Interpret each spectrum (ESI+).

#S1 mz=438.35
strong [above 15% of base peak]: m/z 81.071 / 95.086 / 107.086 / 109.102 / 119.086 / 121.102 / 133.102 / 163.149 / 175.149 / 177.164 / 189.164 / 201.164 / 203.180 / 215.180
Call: By mass alone: 163.149 C12H19+, 119.086 C9H11+, 109.102 C8H13+, 107.086 C8H11+, 95.086 C7H11+, 81.071 C6H9+. Formula: undetermined. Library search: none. Observed at 446 s.

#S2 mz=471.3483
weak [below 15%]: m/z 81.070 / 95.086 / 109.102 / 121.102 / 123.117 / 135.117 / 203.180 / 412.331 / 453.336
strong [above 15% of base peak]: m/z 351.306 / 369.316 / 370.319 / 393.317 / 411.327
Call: By mass alone: 123.117 C9H15+, 109.102 C8H13+, 81.070 C6H9+. Formula: undetermined. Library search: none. Observed at 446 s.

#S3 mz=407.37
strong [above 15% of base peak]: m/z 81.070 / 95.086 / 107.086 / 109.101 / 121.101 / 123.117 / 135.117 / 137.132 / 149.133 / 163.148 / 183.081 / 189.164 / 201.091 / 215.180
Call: By mass alone: 163.148 C12H19+, 149.133 C11H17+, 137.132 C10H17+, 123.117 C9H15+, 109.101 C8H13+, 107.086 C8H11+, 95.086 C7H11+, 81.070 C6H9+. Formula: undetermined. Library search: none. Observed at 446 s.

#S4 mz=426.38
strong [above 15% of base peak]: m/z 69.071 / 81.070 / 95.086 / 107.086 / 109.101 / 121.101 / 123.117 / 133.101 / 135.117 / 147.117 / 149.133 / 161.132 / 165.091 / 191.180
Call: By mass alone: 161.132 C12H17+, 149.133 C11H17+, 147.117 C11H15+, 123.117 C9H15+, 109.101 C8H13+, 107.086 C8H11+, 95.086 C7H11+, 81.070 C6H9+, 69.071 C5H9+. Formula: undetermined. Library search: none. Observed at 446 s.

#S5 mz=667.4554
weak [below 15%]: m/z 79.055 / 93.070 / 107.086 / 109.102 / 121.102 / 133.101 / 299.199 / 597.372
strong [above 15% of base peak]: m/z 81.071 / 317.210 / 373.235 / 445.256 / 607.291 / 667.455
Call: By mass alone: 109.102 C8H13+, 107.086 C8H11+, 93.070 C7H9+, 81.071 C6H9+, 79.055 C6H7+. Formula: undetermined. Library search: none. Observed at 447 s.

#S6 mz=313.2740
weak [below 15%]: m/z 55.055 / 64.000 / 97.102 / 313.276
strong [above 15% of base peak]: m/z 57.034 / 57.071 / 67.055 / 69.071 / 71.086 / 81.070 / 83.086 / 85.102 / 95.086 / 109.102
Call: By mass alone: 109.102 C8H13+, 97.102 C7H13+, 95.086 C7H11+, 85.102 C6H13+, 83.086 C6H11+, 81.070 C6H9+, 71.086 C5H11+, 69.071 C5H9+, 67.055 C5H7+, 55.055 C4H7+. Formula: undetermined. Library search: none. Observed at 447 s.

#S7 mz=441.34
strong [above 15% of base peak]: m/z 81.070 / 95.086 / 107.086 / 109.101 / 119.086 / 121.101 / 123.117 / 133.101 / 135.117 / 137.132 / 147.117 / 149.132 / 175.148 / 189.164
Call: By mass alone: 149.132 C11H17+, 147.117 C11H15+, 137.132 C10H17+, 123.117 C9H15+, 119.086 C9H11+, 109.101 C8H13+, 107.086 C8H11+, 95.086 C7H11+, 81.070 C6H9+. Formula: undetermined. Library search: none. Observed at 448 s.

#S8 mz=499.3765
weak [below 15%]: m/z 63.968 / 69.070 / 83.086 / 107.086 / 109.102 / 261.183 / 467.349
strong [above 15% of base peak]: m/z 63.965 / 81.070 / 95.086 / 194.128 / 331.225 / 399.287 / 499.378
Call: By mass alone: 109.102 C8H13+, 107.086 C8H11+, 95.086 C7H11+, 83.086 C6H11+, 81.070 C6H9+, 69.070 C5H9+. Formula: undetermined. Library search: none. Observed at 448 s.

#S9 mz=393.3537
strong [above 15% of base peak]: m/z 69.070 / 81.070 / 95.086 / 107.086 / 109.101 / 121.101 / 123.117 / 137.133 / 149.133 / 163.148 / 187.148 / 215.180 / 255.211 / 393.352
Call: By mass alone: 163.148 C12H19+, 149.133 C11H17+, 137.133 C10H17+, 123.117 C9H15+, 109.101 C8H13+, 107.086 C8H11+, 95.086 C7H11+, 81.070 C6H9+, 69.070 C5H9+. Formula: undetermined. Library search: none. Observed at 449 s.

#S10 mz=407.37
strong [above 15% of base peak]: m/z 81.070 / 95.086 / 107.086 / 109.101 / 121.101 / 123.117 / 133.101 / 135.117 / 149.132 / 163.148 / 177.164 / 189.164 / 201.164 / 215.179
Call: By mass alone: 163.148 C12H19+, 149.132 C11H17+, 123.117 C9H15+, 109.101 C8H13+, 107.086 C8H11+, 95.086 C7H11+, 81.070 C6H9+. Formula: undetermined. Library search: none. Observed at 449 s.

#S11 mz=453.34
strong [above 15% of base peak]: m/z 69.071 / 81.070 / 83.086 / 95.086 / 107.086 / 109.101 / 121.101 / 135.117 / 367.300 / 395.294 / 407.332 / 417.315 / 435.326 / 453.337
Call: By mass alone: 109.101 C8H13+, 107.086 C8H11+, 95.086 C7H11+, 83.086 C6H11+, 81.070 C6H9+, 69.071 C5H9+. Formula: undetermined. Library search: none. Observed at 450 s.

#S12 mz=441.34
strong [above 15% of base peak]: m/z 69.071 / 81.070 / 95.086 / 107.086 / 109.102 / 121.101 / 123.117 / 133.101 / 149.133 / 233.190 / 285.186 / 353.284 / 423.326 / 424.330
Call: By mass alone: 149.133 C11H17+, 123.117 C9H15+, 109.102 C8H13+, 107.086 C8H11+, 95.086 C7H11+, 81.070 C6H9+, 69.071 C5H9+. Formula: undetermined. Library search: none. Observed at 451 s.

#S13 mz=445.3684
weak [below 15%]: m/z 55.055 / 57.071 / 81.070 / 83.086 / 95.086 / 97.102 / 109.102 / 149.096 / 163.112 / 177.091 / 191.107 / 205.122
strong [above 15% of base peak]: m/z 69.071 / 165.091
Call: By mass alone: 163.112 C11H15O+, 149.096 C10H13O+, 109.102 C8H13+, 97.102 C7H13+, 95.086 C7H11+, 83.086 C6H11+, 81.070 C6H9+, 69.071 C5H9+, 57.071 C4H9+. Formula: undetermined. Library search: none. Observed at 451 s.

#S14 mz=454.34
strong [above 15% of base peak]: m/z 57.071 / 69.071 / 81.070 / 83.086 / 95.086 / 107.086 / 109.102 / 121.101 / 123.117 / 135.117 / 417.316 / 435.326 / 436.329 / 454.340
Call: Best ion formula, uncertain: C30H45O3+. What was isolated is the M+1 isotope of that ion. Estimated probability 0.76. Observed at 451 s.

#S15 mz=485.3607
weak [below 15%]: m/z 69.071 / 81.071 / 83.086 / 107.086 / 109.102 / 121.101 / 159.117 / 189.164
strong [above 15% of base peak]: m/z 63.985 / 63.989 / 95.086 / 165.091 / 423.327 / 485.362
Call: By mass alone: 159.117 C12H15+, 109.102 C8H13+, 107.086 C8H11+, 95.086 C7H11+, 83.086 C6H11+, 81.071 C6H9+, 69.071 C5H9+. Formula: undetermined. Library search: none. Observed at 452 s.

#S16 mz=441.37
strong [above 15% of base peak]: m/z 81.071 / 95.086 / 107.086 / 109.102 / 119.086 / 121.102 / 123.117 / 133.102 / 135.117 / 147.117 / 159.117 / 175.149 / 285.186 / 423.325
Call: By mass alone: 159.117 C12H15+, 147.117 C11H15+, 123.117 C9H15+, 119.086 C9H11+, 109.102 C8H13+, 107.086 C8H11+, 95.086 C7H11+. Formula: undetermined. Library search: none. Observed at 453 s.

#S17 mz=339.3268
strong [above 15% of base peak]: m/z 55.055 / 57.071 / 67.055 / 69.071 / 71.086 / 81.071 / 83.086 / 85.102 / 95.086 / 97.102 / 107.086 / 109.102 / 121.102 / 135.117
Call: By mass alone: 109.102 C8H13+, 107.086 C8H11+, 97.102 C7H13+, 95.086 C7H11+, 85.102 C6H13+, 83.086 C6H11+, 81.071 C6H9+. Formula: undetermined. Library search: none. Observed at 454 s.

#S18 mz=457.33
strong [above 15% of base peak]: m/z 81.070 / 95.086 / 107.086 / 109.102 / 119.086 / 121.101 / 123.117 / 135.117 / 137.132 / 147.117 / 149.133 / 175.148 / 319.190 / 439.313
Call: By mass alone: 149.133 C11H17+, 147.117 C11H15+, 137.132 C10H17+, 123.117 C9H15+, 119.086 C9H11+, 109.102 C8H13+, 107.086 C8H11+, 95.086 C7H11+, 81.070 C6H9+. Formula: undetermined. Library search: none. Observed at 455 s.

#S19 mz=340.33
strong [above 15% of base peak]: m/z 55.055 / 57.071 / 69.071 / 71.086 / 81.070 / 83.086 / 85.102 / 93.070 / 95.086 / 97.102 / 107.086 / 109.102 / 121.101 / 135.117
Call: By mass alone: 109.102 C8H13+, 107.086 C8H11+, 97.102 C7H13+, 95.086 C7H11+, 93.070 C7H9+, 85.102 C6H13+, 83.086 C6H11+, 81.070 C6H9+, 71.086 C5H11+, 69.071 C5H9+. Formula: undetermined. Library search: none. Observed at 455 s.

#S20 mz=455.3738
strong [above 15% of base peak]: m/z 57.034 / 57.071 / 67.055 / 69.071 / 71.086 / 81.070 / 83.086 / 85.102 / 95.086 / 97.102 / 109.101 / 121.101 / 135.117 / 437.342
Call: By mass alone: 109.101 C8H13+, 97.102 C7H13+, 95.086 C7H11+, 85.102 C6H13+, 83.086 C6H11+, 81.070 C6H9+, 71.086 C5H11+, 69.071 C5H9+, 67.055 C5H7+, 57.071 C4H9+, 57.034 C3H5O+. Formula: undetermined. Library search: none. Observed at 457 s.

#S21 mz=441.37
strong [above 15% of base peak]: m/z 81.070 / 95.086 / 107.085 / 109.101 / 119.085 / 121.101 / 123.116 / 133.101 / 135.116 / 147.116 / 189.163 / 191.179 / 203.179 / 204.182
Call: By mass alone: 123.116 C9H15+, 119.085 C9H11+, 109.101 C8H13+, 107.085 C8H11+, 95.086 C7H11+, 81.070 C6H9+. Formula: undetermined. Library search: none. Observed at 458 s.

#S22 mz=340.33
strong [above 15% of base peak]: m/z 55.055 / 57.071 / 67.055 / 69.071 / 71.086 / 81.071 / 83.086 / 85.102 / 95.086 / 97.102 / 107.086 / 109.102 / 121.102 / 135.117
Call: By mass alone: 109.102 C8H13+, 107.086 C8H11+, 97.102 C7H13+, 95.086 C7H11+, 85.102 C6H13+, 83.086 C6H11+, 81.071 C6H9+, 71.086 C5H11+, 67.055 C5H7+. Formula: undetermined. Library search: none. Observed at 458 s.

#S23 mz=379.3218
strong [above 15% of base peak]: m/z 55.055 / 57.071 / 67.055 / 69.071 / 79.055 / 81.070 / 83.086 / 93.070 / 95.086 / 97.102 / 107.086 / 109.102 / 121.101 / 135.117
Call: By mass alone: 109.102 C8H13+, 107.086 C8H11+, 97.102 C7H13+, 95.086 C7H11+, 93.070 C7H9+, 83.086 C6H11+, 81.070 C6H9+, 79.055 C6H7+, 69.071 C5H9+, 67.055 C5H7+, 57.071 C4H9+. Formula: undetermined. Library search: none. Observed at 459 s.

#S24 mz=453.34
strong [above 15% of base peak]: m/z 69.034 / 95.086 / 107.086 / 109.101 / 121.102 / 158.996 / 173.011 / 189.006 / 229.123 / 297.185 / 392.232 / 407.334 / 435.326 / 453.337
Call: By mass alone: 109.101 C8H13+, 107.086 C8H11+, 95.086 C7H11+, 69.034 C4H5O+. Formula: undetermined. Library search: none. Observed at 460 s.

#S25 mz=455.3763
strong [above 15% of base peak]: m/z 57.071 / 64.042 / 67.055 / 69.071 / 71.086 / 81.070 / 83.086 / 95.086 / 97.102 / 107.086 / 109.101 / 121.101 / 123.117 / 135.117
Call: By mass alone: 123.117 C9H15+, 109.101 C8H13+, 107.086 C8H11+, 97.102 C7H13+, 95.086 C7H11+, 83.086 C6H11+, 81.070 C6H9+, 71.086 C5H11+, 69.071 C5H9+, 67.055 C5H7+, 57.071 C4H9+. Formula: undetermined. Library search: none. Observed at 460 s.

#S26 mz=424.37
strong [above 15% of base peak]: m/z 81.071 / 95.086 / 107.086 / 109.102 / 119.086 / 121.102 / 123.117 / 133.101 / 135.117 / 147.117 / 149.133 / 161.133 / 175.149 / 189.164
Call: By mass alone: 161.133 C12H17+, 149.133 C11H17+, 147.117 C11H15+, 123.117 C9H15+, 119.086 C9H11+, 109.102 C8H13+, 107.086 C8H11+, 95.086 C7H11+, 81.071 C6H9+. Formula: undetermined. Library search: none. Observed at 461 s.

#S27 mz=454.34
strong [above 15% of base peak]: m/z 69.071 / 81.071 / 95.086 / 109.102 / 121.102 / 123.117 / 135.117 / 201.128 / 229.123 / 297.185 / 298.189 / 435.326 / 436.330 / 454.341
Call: Likely formula C30H44O3 ([M+H]+, ion C30H45O3+). What was isolated is the M+1 isotope of that ion. Estimated probability 0.75. Observed at 461 s.

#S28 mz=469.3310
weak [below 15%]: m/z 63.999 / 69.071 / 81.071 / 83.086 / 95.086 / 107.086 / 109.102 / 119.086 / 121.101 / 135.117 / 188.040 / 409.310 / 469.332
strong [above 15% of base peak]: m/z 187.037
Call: By mass alone: 119.086 C9H11+, 109.102 C8H13+, 107.086 C8H11+, 95.086 C7H11+, 83.086 C6H11+, 81.071 C6H9+, 69.071 C5H9+. Formula: undetermined. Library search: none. Observed at 462 s.

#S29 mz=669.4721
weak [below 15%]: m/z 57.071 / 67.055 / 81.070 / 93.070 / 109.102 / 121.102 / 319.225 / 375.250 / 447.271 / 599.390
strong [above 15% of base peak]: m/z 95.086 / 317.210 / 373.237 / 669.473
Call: By mass alone: 109.102 C8H13+, 95.086 C7H11+, 93.070 C7H9+, 81.070 C6H9+, 67.055 C5H7+, 57.071 C4H9+. Formula: undetermined. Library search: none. Observed at 463 s.

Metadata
Species: Euphorbiaceae
MS platform: Q-Exactive Plus
Preparation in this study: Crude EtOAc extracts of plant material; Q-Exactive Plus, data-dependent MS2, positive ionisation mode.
Method: Q-Exactive Plus, ddMS2, positive mode
Material: plant crude extract
Setting: New Caledonia
Extract: ethyl acetate
Title: New Caledonian Euphorbiaceae part1
